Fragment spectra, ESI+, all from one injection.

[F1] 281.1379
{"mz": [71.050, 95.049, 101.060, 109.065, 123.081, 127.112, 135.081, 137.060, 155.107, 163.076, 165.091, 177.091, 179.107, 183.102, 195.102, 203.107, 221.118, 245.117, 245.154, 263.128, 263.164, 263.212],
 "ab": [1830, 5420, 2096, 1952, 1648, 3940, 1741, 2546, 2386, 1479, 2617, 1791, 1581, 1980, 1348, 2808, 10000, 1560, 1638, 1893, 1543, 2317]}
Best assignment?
Ion C15H21O5+, likely [M+H]+ of C15H20O5; structure open. Retention time: 199 s.
Peak formulas, by exact mass: 71.050 C4H7O+; 95.049 C6H7O+; 101.060 C5H9O2+; 109.065 C7H9O+; 127.112 C8H15O+; 137.060 C8H9O2+; 155.107 C9H15O2+; 163.076 C10H11O2+; 165.091 C10H13O2+; 177.091 C11H13O2+; 179.107 C11H15O2+; 183.102 C10H15O3+; 195.102 C11H15O3+; 203.107 C13H15O2+; 221.118 C13H17O3+; 245.117 C15H17O3+; 263.128 C15H19O4+
Candidates for C15H20O5 [M+H]+, with the chance of each: 31% Phaseic acid, CC(C=CC1(O)C2(C)COC1(C)CC(=O)C2)=CC(=O)O; 69% other

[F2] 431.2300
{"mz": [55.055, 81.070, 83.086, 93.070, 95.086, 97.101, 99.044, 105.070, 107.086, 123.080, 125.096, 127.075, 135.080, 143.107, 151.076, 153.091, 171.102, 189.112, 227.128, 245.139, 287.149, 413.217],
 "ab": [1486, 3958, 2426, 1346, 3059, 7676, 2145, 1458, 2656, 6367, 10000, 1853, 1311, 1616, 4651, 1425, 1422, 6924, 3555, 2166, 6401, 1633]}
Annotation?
Best ion formula, uncertain: C21H35O9+. Retention time: 204 s.
Peak formulas, by exact mass: 55.055 C4H7+; 81.070 C6H9+; 83.086 C6H11+; 93.070 C7H9+; 95.086 C7H11+; 97.101 C7H13+; 99.044 C5H7O2+; 105.070 C8H9+; 107.086 C8H11+; 127.075 C7H11O2+; 143.107 C8H15O2+; 151.076 C9H11O2+; 153.091 C9H13O2+; 171.102 C9H15O3+; 189.112 C9H17O4+; 227.128 C12H19O4+; 245.139 C12H21O5+; 287.149 C14H23O6+; 413.217 C21H33O8+

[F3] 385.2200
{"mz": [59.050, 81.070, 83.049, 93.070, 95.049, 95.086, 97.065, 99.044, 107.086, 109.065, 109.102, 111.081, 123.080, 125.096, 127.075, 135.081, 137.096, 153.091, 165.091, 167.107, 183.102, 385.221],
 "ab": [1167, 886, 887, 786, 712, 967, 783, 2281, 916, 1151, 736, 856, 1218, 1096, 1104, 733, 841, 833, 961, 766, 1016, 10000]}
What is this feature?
Best ion formula, uncertain: C20H33O7+. Another ion of the same compound would help confirm this. Retention time: 200 s.
Peak formulas, by exact mass: 59.050 C3H7O+; 81.070 C6H9+; 83.049 C5H7O+; 93.070 C7H9+; 95.049 C6H7O+; 95.086 C7H11+; 97.065 C6H9O+; 99.044 C5H7O2+; 107.086 C8H11+; 109.065 C7H9O+; 109.102 C8H13+; 111.081 C7H11O+; 127.075 C7H11O2+; 137.096 C9H13O+; 153.091 C9H13O2+; 165.091 C10H13O2+; 167.107 C10H15O2+; 183.102 C10H15O3+; 385.221 C20H33O7+ (precursor)

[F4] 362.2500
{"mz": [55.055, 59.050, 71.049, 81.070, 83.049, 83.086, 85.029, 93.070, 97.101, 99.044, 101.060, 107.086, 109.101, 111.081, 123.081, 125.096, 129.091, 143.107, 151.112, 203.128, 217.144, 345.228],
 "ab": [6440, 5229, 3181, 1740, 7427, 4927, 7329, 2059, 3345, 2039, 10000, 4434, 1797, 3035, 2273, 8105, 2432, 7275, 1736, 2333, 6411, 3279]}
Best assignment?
Fragments with one fitting formula: 109.101 C8H13+, 107.086 C8H11+, 101.060 C5H9O2+, 99.044 C5H7O2+, 97.101 C7H13+, 93.070 C7H9+, 85.029 C4H5O2+, 83.086 C6H11+, 83.049 C5H7O+, 81.070 C6H9+, 71.049 C4H7O+, 59.050 C3H7O+, 55.055 C4H7+. Retention time: 199 s.

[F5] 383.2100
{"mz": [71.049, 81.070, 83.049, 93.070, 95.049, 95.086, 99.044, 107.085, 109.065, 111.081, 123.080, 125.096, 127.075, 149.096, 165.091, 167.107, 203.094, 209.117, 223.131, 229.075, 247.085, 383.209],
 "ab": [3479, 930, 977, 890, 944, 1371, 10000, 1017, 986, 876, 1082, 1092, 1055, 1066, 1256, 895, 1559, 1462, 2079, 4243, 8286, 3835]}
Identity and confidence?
Best ion formula, uncertain: C16H32NO9+. The selected precursor is its M+1 isotope peak. Retention time: 206 s.

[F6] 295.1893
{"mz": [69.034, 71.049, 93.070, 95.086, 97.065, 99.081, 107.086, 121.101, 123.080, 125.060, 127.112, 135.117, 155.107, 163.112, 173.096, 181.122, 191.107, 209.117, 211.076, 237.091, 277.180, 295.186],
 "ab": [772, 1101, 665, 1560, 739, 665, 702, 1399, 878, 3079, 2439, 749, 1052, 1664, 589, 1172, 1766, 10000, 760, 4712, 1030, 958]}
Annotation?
Ion C17H27O4+, likely [M+H]+ of C17H26O4; structure open. Retention time: 199 s.
Peak formulas, by exact mass: 69.034 C4H5O+; 71.049 C4H7O+; 93.070 C7H9+; 95.086 C7H11+; 97.065 C6H9O+; 99.081 C6H11O+; 107.086 C8H11+; 125.060 C7H9O2+; 127.112 C8H15O+; 135.117 C10H15+; 155.107 C9H15O2+; 163.112 C11H15O+; 181.122 C11H17O2+; 191.107 C12H15O2+; 209.117 C12H17O3+; 277.180 C17H25O3+

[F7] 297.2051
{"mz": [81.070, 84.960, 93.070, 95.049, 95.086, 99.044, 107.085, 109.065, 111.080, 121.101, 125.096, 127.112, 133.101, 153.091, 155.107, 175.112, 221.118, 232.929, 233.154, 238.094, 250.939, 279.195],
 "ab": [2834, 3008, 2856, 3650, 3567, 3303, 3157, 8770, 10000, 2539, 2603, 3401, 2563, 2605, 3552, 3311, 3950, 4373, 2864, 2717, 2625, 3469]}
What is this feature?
Best ion formula, uncertain: C17H29O4+. Retention time: 197 s.
Peak formulas, by exact mass: 81.070 C6H9+; 93.070 C7H9+; 95.049 C6H7O+; 95.086 C7H11+; 99.044 C5H7O2+; 107.085 C8H11+; 109.065 C7H9O+; 111.080 C7H11O+; 127.112 C8H15O+; 153.091 C9H13O2+; 155.107 C9H15O2+; 233.154 C15H21O2+; 279.195 C17H27O3+

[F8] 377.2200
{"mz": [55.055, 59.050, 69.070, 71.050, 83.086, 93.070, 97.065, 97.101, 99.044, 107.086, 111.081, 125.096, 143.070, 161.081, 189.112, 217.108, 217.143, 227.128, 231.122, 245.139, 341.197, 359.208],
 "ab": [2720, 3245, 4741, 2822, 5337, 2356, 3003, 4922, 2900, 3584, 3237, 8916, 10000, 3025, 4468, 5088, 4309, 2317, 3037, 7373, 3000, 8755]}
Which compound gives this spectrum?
Fragments with one fitting formula: 143.070 C7H11O3+, 111.081 C7H11O+, 107.086 C8H11+, 97.101 C7H13+, 97.065 C6H9O+, 93.070 C7H9+, 83.086 C6H11+, 71.050 C4H7O+, 69.070 C5H9+, 59.050 C3H7O+, 55.055 C4H7+. Candidate ion formulas, none certain: C19H29N4O4+ 0.11. Retention time: 199 s.

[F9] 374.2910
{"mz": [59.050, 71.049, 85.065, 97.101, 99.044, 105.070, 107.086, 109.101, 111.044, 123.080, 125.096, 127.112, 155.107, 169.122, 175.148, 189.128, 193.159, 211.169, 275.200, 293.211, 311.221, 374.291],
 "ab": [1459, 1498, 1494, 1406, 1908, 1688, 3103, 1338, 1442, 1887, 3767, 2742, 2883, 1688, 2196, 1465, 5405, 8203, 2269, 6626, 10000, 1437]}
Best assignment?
Best ion formula, uncertain: C20H40NO5+. This spectrum alone may not be enough to confirm it. Retention time: 202 s.
Peak formulas, by exact mass: 59.050 C3H7O+; 71.049 C4H7O+; 85.065 C5H9O+; 97.101 C7H13+; 99.044 C5H7O2+; 105.070 C8H9+; 107.086 C8H11+; 109.101 C8H13+; 111.044 C6H7O2+; 127.112 C8H15O+; 155.107 C9H15O2+; 169.122 C10H17O2+; 175.148 C13H19+; 189.128 C13H17O+; 193.159 C13H21O+; 211.169 C13H23O2+; 275.200 C18H27O2+; 293.211 C18H29O3+; 311.221 C18H31O4+; 374.291 C20H40NO5+ (precursor)

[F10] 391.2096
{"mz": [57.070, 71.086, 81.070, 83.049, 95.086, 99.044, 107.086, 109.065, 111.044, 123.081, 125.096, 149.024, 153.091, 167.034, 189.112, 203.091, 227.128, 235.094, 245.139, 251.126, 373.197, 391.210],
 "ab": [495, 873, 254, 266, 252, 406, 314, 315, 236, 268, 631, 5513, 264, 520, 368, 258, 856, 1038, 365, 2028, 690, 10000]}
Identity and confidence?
Ion C20H32NaO6+, likely [M+Na]+ of C20H32O6; structure open. Retention time: 203 s.
Peak formulas, by exact mass: 57.070 C4H9+; 71.086 C5H11+; 81.070 C6H9+; 83.049 C5H7O+; 95.086 C7H11+; 99.044 C5H7O2+; 107.086 C8H11+; 109.065 C7H9O+; 111.044 C6H7O2+; 149.024 C8H5O3+; 153.091 C9H13O2+; 167.034 C8H7O4+; 189.112 C9H17O4+; 203.091 C9H15O5+; 227.128 C12H19O4+; 235.094 C11H16NaO4+; 245.139 C12H21O5+; 251.126 C12H20NaO4+; 373.197 C20H30NaO5+; 391.210 C20H32NaO6+ (precursor)

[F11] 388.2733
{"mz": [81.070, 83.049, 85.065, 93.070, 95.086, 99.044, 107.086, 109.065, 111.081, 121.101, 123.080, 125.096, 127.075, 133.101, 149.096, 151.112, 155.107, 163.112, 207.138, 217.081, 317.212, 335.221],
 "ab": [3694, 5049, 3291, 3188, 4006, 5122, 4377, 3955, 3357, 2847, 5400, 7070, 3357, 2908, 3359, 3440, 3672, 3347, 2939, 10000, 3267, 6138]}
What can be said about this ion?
Fragments with one fitting formula: 155.107 C9H15O2+, 149.096 C10H13O+, 109.065 C7H9O+, 107.086 C8H11+, 95.086 C7H11+, 93.070 C7H9+, 85.065 C5H9O+, 83.049 C5H7O+, 81.070 C6H9+. Retention time: 206 s.

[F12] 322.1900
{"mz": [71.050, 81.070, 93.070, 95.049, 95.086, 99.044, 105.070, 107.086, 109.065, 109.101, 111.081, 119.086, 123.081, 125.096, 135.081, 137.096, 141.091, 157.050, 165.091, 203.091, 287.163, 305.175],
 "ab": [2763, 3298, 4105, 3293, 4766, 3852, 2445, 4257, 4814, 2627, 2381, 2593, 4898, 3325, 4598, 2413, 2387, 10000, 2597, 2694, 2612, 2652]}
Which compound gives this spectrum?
Fragments with one fitting formula: 119.086 C9H11+, 111.081 C7H11O+, 109.101 C8H13+, 109.065 C7H9O+, 107.086 C8H11+, 105.070 C8H9+, 95.086 C7H11+, 93.070 C7H9+, 81.070 C6H9+, 71.050 C4H7O+. Retention time: 207 s.

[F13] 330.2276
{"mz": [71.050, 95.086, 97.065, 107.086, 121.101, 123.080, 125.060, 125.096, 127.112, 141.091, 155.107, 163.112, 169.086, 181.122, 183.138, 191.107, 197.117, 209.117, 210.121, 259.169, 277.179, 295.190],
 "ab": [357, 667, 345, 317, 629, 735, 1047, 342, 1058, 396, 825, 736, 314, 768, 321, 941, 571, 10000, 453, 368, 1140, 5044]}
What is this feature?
Ion C17H32NO5+, likely [M+NH4]+ of C17H28O5; structure open. Much of the strong signal is not assigned to this ion. Retention time: 206 s.

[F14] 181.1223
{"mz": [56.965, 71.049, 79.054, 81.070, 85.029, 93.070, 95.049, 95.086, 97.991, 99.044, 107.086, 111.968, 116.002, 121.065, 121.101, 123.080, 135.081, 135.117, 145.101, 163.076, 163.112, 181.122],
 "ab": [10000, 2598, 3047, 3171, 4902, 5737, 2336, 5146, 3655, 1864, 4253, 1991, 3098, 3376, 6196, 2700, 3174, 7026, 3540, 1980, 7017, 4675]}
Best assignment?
Ion formula C11H17O2+; adduct and structure open. Retention time: 203 s.
Peak formulas, by exact mass: 71.049 C4H7O+; 79.054 C6H7+; 81.070 C6H9+; 85.029 C4H5O2+; 93.070 C7H9+; 95.049 C6H7O+; 95.086 C7H11+; 99.044 C5H7O2+; 107.086 C8H11+; 121.065 C8H9O+; 135.117 C10H15+; 145.101 C11H13+; 163.112 C11H15O+; 181.122 C11H17O2+ (precursor)

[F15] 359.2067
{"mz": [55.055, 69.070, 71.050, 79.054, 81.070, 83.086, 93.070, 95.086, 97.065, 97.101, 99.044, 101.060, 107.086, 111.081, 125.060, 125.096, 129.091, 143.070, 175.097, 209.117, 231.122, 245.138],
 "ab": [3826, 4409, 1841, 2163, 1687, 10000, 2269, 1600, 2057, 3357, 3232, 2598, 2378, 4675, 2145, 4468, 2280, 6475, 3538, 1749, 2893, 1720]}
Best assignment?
Ion C18H31O7+, likely [M+H]+ of C18H30O7; structure open. Retention time: 198 s.
Peak formulas, by exact mass: 55.055 C4H7+; 69.070 C5H9+; 71.050 C4H7O+; 79.054 C6H7+; 81.070 C6H9+; 83.086 C6H11+; 93.070 C7H9+; 95.086 C7H11+; 97.065 C6H9O+; 97.101 C7H13+; 99.044 C5H7O2+; 101.060 C5H9O2+; 107.086 C8H11+; 111.081 C7H11O+; 125.060 C7H9O2+; 129.091 C7H13O2+; 143.070 C7H11O3+; 175.097 C8H15O4+; 209.117 C12H17O3+; 231.122 C11H19O5+; 245.138 C12H21O5+

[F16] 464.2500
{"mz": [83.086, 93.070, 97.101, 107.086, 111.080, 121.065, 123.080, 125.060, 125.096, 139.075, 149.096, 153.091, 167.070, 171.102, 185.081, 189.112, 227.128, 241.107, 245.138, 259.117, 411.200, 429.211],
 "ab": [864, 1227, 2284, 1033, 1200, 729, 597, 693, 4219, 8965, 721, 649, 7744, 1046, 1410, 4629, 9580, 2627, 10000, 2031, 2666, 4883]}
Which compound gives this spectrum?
Best ion formula, uncertain: C21H38NO10+. Retention time: 206 s.
Peak formulas, by exact mass: 83.086 C6H11+; 93.070 C7H9+; 97.101 C7H13+; 107.086 C8H11+; 111.080 C7H11O+; 121.065 C8H9O+; 125.060 C7H9O2+; 139.075 C8H11O2+; 149.096 C10H13O+; 153.091 C9H13O2+; 167.070 C9H11O3+; 171.102 C9H15O3+; 185.081 C9H13O4+; 189.112 C9H17O4+; 227.128 C12H19O4+; 241.107 C12H17O5+; 245.138 C12H21O5+; 259.117 C12H19O6+; 411.200 C21H31O8+; 429.211 C21H33O9+

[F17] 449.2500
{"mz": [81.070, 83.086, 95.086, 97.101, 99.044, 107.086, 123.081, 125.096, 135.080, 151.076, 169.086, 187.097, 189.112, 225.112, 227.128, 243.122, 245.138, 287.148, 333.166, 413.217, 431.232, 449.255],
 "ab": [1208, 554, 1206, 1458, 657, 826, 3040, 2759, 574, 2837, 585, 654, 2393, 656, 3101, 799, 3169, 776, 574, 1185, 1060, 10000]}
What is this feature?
Fragments with one fitting formula: 107.086 C8H11+, 99.044 C5H7O2+, 97.101 C7H13+, 95.086 C7H11+, 83.086 C6H11+, 81.070 C6H9+. Candidate ion formulas, none certain: C20H37N2O9+ 0.21. Retention time: 205 s.

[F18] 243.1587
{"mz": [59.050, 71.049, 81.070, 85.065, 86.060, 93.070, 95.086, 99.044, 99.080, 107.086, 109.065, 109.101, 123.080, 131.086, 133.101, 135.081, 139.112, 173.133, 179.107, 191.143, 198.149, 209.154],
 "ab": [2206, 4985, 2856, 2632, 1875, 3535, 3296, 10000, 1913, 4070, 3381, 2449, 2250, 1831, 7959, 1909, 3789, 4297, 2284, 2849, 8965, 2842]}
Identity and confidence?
Ion C13H23O4+, likely [M+H]+ of C13H22O4; structure open. Retention time: 198 s.
Peak formulas, by exact mass: 59.050 C3H7O+; 71.049 C4H7O+; 81.070 C6H9+; 85.065 C5H9O+; 93.070 C7H9+; 95.086 C7H11+; 99.044 C5H7O2+; 99.080 C6H11O+; 107.086 C8H11+; 109.065 C7H9O+; 109.101 C8H13+; 131.086 C10H11+; 139.112 C9H15O+; 179.107 C11H15O2+

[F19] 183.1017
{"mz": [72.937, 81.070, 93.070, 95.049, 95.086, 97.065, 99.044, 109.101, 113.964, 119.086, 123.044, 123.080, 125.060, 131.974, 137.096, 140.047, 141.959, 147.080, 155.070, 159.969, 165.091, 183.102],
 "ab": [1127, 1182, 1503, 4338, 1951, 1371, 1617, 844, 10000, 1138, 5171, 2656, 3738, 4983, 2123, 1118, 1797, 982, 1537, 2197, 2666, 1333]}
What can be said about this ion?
Ion C10H15O3+, likely [M+H]+ of C10H14O3; structure open. Retention time: 198 s.
Peak formulas, by exact mass: 81.070 C6H9+; 93.070 C7H9+; 95.049 C6H7O+; 95.086 C7H11+; 97.065 C6H9O+; 99.044 C5H7O2+; 109.101 C8H13+; 119.086 C9H11+; 123.044 C7H7O2+; 125.060 C7H9O2+; 137.096 C9H13O+; 140.047 C7H8O3+•; 147.080 C10H11O+; 155.070 C8H11O3+; 165.091 C10H13O2+; 183.102 C10H15O3+ (precursor)

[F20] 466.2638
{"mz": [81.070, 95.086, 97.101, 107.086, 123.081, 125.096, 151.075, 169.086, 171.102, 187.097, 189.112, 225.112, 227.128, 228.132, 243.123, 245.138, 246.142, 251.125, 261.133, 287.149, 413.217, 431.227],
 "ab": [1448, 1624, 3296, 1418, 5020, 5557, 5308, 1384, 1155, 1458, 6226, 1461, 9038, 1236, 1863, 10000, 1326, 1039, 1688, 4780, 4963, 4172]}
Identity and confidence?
Best ion formula, uncertain: C21H40NO10+. Retention time: 205 s.
Peak formulas, by exact mass: 81.070 C6H9+; 95.086 C7H11+; 97.101 C7H13+; 107.086 C8H11+; 151.075 C9H11O2+; 169.086 C9H13O3+; 171.102 C9H15O3+; 187.097 C9H15O4+; 189.112 C9H17O4+; 225.112 C12H17O4+; 227.128 C12H19O4+; 243.123 C12H19O5+; 245.138 C12H21O5+; 261.133 C12H21O6+; 287.149 C14H23O6+; 413.217 C21H33O8+; 431.227 C21H35O9+

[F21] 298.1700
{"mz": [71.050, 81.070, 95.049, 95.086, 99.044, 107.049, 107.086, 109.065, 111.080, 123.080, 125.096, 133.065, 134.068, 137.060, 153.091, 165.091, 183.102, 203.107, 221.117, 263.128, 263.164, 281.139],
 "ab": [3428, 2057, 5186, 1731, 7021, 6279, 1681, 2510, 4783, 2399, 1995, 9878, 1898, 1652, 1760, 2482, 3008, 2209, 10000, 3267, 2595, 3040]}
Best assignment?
Fragments with one fitting formula: 109.065 C7H9O+, 107.086 C8H11+, 107.049 C7H7O+, 95.086 C7H11+, 81.070 C6H9+, 71.050 C4H7O+. Retention time: 200 s.

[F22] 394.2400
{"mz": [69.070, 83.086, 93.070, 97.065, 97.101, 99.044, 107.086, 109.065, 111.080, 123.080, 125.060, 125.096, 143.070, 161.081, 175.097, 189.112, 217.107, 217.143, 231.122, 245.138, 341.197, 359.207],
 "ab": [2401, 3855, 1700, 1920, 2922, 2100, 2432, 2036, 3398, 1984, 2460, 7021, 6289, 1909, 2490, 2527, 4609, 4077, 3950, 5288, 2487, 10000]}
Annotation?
Fragments with one fitting formula: 143.070 C7H11O3+, 107.086 C8H11+, 97.101 C7H13+, 93.070 C7H9+, 83.086 C6H11+, 69.070 C5H9+. Retention time: 198 s.

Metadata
Species: Homo sapiens
Acquired on: Q Exactive
Clinical group: healthy
Method: C18 positive ESI, Q Exactive
Extract: ethanol-water (9:1)
Material: arm skin
Title: Amerindians UrbanizationGradient
